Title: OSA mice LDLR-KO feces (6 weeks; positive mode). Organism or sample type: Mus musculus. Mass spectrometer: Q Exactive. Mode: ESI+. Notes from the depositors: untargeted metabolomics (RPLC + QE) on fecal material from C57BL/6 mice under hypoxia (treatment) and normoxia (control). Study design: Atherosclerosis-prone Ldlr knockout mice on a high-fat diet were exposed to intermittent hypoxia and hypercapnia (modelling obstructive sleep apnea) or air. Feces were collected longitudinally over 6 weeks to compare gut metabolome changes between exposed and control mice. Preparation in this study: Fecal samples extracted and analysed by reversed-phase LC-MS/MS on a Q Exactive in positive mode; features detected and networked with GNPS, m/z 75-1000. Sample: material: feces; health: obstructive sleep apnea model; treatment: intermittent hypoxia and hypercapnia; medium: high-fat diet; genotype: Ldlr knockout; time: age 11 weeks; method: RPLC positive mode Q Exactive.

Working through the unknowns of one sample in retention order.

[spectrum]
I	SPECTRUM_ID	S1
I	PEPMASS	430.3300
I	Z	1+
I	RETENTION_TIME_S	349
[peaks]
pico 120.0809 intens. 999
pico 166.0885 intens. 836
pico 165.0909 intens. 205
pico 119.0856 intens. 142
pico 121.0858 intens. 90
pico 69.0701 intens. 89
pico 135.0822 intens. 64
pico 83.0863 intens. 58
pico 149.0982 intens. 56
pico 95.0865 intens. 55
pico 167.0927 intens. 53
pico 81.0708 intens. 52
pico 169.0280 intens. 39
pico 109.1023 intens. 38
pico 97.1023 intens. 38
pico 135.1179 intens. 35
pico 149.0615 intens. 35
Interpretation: Tentatively the lipid FA 18:1 amide of phenylalanine (C27H43NO3, [M+H]+). Estimated probability 0.52.
Assigned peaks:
  69.0701 = C5H9+
  81.0708 = C6H9+
  83.0863 = C6H11+
  95.0865 = C7H11+
  119.0856 = C9H11+
  120.0809 = C8H10N+
  165.0909 = C10H13O2+

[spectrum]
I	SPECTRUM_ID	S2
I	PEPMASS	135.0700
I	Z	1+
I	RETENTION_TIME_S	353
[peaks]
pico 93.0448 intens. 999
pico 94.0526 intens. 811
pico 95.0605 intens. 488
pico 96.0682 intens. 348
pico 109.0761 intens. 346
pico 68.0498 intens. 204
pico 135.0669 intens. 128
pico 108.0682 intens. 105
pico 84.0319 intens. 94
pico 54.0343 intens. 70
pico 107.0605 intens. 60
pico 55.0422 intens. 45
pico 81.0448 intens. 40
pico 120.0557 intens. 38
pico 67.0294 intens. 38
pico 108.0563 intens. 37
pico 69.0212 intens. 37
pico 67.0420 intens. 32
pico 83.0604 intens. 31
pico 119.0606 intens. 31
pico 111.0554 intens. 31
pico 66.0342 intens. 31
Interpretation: Fragments with one fitting formula: 68.0498 C4H6N+.

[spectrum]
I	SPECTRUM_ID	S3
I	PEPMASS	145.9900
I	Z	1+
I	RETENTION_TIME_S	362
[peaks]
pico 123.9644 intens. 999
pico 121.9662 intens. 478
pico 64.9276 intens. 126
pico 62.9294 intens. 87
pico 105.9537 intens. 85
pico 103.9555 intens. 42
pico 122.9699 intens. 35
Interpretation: Likely inorganic or metal-containing ion. Estimated probability 0.80.

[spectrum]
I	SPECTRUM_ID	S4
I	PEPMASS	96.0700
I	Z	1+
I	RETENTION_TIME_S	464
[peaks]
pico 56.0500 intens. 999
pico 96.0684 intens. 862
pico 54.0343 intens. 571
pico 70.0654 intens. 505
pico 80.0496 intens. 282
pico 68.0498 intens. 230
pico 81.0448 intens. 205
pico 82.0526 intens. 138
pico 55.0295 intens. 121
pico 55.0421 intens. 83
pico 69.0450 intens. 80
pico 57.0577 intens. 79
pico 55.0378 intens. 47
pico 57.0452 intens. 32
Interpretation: Fragments with one fitting formula: 81.0448 C4H5N2+, 80.0496 C5H6N+, 69.0450 C3H5N2+, 68.0498 C4H6N+, 56.0500 C3H6N+, 55.0295 C2H3N2+, 54.0343 C3H4N+.

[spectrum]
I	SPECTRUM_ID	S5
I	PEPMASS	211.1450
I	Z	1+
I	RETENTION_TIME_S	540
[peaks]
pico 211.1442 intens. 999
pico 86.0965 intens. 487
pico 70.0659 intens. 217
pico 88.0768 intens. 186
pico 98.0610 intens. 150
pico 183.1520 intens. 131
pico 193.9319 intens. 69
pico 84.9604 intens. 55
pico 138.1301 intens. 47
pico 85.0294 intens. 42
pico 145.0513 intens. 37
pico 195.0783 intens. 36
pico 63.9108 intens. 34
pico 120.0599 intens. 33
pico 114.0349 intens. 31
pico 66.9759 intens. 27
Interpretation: [M+H]+ of C11H18N2O2; a weak lead is Cyclo(proline-leucine), CC(C)CC1NC(=O)C2CCCN2C1=O or something close to it. Estimated probability 0.51.
Assigned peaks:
  70.0659 = C4H8N+ loss of C7H11NO2
  85.0294 = C4H5O2+ loss of C7H14N2
  86.0965 = C5H12N+ loss of C6H7NO2
  98.0610 = C5H8NO+ loss of C6H11NO
  211.1442 = precursor
Structure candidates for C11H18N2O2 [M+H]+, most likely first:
  Cyclo(proline-leucine), CC(C)CC1NC(=O)C2CCCN2C1=O, p=0.51
  CC(C)CC1C(=O)NC2CCCN2C1=O, p=0.04
  not listed, p=0.45
